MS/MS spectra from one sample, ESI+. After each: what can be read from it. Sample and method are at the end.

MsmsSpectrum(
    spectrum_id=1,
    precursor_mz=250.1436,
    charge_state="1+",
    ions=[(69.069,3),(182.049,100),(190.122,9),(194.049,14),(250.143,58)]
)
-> Ion formula C14H20NO3+; adduct and structure open. This scan alone may not settle the call. Eluted at 376 s.

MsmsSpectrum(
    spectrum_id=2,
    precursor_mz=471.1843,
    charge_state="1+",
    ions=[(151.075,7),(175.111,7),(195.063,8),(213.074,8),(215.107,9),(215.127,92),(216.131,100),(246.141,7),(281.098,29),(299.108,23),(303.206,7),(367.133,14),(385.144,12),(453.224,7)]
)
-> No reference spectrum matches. No confident formula. Eluted at 381 s.

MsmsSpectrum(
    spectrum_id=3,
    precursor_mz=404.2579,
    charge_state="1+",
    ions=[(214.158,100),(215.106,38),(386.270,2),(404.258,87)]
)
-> Ion formula probably C27H34NO2+. (p = 0.54). Eluted at 380 s.

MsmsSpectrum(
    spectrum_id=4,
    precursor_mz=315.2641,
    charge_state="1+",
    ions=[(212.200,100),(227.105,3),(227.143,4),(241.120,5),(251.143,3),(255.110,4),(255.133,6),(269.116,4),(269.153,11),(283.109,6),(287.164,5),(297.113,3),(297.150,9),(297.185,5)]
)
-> Likely 2-[3-(decanoylamino)propyl-dimethylazaniumyl]acetate, CCCCCCCCCC(=O)NCCC[N+](C)(C)CC(=O)[O-] (C17H34N2O3, [M+H]+). (p = 0.70). Eluted at 374 s.
Ranked candidates for C17H34N2O3 [M+H]+: 2-[3-(decanoylamino)propyl-dimethylazaniumyl]acetate, CCCCCCCCCC(=O)NCCC[N+](C)(C)CC(=O)[O-], p=0.70; other, p=0.30

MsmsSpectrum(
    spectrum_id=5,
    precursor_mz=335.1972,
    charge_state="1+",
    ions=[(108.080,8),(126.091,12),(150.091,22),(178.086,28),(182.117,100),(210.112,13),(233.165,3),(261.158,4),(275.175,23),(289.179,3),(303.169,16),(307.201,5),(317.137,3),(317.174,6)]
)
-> Ion formula probably C18H27N2O4+. (p = 0.77). Eluted at 377 s.

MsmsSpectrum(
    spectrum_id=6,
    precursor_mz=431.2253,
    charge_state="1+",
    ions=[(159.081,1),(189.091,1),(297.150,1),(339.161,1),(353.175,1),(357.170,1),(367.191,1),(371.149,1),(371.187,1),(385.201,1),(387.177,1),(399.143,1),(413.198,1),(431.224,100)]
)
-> Ion formula probably C19H36NaO9+. This ion alone may not settle the call. Eluted at 375 s.

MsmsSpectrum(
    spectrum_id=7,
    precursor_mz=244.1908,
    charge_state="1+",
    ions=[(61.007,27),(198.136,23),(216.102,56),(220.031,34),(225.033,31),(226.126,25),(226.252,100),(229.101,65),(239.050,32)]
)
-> Ion formula C13H26NO3+; adduct and structure open. This scan alone may not settle the call. Eluted at 386 s.

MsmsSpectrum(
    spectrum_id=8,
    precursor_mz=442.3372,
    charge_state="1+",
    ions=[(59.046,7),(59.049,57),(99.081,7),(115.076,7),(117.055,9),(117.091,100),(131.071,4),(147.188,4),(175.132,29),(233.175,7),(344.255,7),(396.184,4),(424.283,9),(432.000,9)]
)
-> Fragments: 175.132 C9H19O3+, 117.091 C6H13O2+, 59.049 C3H7O+. Likely PPG (7), CC(O)COC(C)COC(C)COC(C)COC(C)COC(C)COC(C)CO or a close isomer (C21H44O8, [M+NH4]+). Likely class: Organooxygen compounds. (p = 0.87). Eluted at 389 s.
Ranked candidates for C21H44O8 [M+NH4]+: PPG (7), CC(O)COC(C)COC(C)COC(C)COC(C)COC(C)COC(C)CO, p=0.48; CC(O)COCC(C)OCC(C)OCC(C)OCC(C)OCC(C)OCC(C)O, p=0.06; other, p=0.46

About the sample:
Source given for the study: environmental samples
MS platform: LTQ Orbitrap Elite
Study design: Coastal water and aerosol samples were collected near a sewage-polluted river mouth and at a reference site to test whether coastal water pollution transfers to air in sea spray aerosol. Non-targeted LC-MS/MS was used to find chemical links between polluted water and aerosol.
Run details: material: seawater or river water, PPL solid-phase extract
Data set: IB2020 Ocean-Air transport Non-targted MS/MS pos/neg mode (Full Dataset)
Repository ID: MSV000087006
